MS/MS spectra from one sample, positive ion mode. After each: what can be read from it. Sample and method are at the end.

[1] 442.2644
[86.101 24.9]
[183.145 18.3]
[185.166 21.9] = C10H21N2O+
[213.087 16.5] = C9H13N2O4+
[215.139 44.6] = C10H19N2O3+
[229.156 24.9] = C11H21N2O3+
[230.113 100.0] = C9H16N3O4+
[244.130 77.0] = C10H18N3O4+ (C10H18N2O2 lost)
[326.211 20.4]
[327.220 25.8]
Identity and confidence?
Likely formula C20H35N5O6 ([M+H]+, ion C20H36N5O6+). This scan alone may not settle the call. Confidence 0.74. RT = 44 s

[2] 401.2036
[70.064 20.8] = C4H8N+
[135.025 12.5]
[140.101 11.8]
[155.079 14.2]
[159.071 14.9]
[183.141 11.8]
[205.080 23.2] = C7H13N2O5+ (C10H16N2O2 lost)
[220.048 11.8]
[229.152 16.3]
[302.135 100.0] = C12H20N3O6+ (C5H9NO lost)
What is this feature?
Likely formula C17H28N4O7 ([M+H]+, ion C17H29N4O7+). Likely class: Polypeptides. This scan alone may not settle the call. Confidence 0.83. RT = 42 s.
Structure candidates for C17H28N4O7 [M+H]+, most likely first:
- CC(C)C(N)C(=O)N1CCCC1C(=O)NCC(=O)NC(CCC(=O)O)C(=O)O (in silico) (0.16)
- other (0.84)

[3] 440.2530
[147.078 13.7] = C5H11N2O3+
[169.138 11.3]
[183.149 20.4] = C10H19N2O+
[203.102 12.9] = C8H15N2O4+
[211.153 15.0] = C10H19N4O+
[227.097 13.4] = C5H15N4O6+
[229.153 19.3] = C11H21N2O3+
[230.115 42.3]
[244.132 100.0]
[326.210 11.1]
What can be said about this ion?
Likely formula C20H33N5O6 ([M+H]+, ion C20H34N5O6+). This scan alone may not settle the call. Confidence 0.85. RT = 38 s.
Structure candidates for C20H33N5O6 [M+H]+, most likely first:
- CC(C)C(NC(=O)C1CCCN1)C(=O)N1CCCC1C(=O)NC(CCC(N)=O)C(=O)O (in silico) (0.19)
- other (0.81)

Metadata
Source: Pseudomonas aeruginosa
Mass spectrometer: microTOF LC
Study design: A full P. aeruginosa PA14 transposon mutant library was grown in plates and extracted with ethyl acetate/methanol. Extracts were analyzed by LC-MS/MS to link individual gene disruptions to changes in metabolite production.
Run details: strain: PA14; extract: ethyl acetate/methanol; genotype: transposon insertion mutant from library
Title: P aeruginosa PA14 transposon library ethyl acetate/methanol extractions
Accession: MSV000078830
